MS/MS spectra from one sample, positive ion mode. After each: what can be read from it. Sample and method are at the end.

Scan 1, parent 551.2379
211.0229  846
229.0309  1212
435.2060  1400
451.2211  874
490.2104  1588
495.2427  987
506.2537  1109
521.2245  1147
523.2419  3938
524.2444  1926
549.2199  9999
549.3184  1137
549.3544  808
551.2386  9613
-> Precursor loses CO to 523.2419, CH2O to 521.2245. Retention time: 12.0 min.

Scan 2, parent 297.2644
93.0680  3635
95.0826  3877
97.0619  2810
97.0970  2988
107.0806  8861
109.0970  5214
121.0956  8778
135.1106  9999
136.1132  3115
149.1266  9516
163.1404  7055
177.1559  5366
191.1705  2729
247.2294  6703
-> No confident match or formula. Retention time: 12.0 min.

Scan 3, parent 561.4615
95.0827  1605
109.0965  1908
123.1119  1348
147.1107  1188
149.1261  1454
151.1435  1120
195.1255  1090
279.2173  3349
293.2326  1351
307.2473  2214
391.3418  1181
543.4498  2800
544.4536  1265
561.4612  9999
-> Precursor loses H2O to 543.4498. Retention time: 12.0 min.

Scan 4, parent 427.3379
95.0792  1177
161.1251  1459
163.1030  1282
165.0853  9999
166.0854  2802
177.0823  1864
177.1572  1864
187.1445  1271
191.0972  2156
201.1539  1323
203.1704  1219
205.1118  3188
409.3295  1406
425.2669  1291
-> Precursor loses H2O to 409.3295. Retention time: 12.1 min.

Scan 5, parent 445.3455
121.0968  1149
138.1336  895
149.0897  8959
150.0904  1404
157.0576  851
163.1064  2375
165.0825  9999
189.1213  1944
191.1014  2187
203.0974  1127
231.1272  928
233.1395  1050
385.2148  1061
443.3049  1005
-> Low-mass fragments fit 163.1064 C6H15N2O3+. Retention time: 12.2 min.

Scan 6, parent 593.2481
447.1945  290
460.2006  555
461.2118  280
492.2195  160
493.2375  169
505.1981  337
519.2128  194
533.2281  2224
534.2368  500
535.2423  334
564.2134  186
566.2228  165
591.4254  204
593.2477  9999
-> Precursor loses C2H4O2 to 533.2281, C6H10O4 to 447.1945. Retention time: 12.3 min.

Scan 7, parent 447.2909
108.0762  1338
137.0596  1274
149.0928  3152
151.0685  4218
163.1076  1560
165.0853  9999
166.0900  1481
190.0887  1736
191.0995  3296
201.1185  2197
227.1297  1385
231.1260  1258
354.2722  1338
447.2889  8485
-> Unknown. Retention time: 12.5 min.

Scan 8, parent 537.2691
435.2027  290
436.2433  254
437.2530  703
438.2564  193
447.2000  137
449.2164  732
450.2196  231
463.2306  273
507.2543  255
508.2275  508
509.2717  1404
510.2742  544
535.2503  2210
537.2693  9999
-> Precursor loses CO to 509.2717. Candidate ion formulas, none certain: C28H41O10+ 0.57. Top candidate: [M+H]+ of C28H40O10. If C28H41O10+: main product ions: 509.2717 C27H41O9+, 507.2543 C27H39O9+, 463.2306 C25H35O8+, 449.2164 C24H33O8+, 447.2000 C24H31O8+, 437.2530 C24H37O7+, 435.2027 C23H31O8+. Retention time: 12.5 min.

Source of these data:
Organism or sample type: Homo sapiens
Instrument: maXis
Study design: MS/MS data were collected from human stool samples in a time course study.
Material: stool
Method: maXis instrument, MS/MS
Project: Human Stool Study from Human Stool
